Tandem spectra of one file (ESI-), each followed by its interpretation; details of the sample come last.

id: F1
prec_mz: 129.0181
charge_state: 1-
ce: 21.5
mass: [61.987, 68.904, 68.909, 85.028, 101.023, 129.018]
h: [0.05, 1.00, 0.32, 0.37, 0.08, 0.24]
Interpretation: Likely inorganic or metal-containing ion. Estimated probability 0.80. The spectrum may be mixed. RT = 35.9 min

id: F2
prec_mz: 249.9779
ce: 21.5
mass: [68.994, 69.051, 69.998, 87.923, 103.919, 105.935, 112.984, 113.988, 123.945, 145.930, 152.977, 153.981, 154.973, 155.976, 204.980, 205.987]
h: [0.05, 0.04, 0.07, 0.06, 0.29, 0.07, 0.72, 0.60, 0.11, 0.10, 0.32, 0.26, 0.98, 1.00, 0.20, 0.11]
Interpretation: Likely inorganic or metal-containing ion. Estimated probability 0.80. The spectrum may be mixed. RT = 35.9 min

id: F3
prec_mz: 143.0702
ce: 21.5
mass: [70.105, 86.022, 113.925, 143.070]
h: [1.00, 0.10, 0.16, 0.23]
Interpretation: Likely inorganic or metal-containing ion. This scan alone may not settle the call. Estimated probability 0.78. The spectrum may be mixed. RT = 35.9 min

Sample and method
Source: Solanum lycopersicum
MS platform: Thermo Q Exactive Plus Orbitrap
Preparation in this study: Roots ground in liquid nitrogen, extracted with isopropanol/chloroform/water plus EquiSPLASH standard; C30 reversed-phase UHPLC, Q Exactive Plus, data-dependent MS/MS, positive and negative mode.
Method: C30 reversed phase, negative mode
Treatment: control (no waterlogging)
Material: roots
Strain: Moneymaker
Extract: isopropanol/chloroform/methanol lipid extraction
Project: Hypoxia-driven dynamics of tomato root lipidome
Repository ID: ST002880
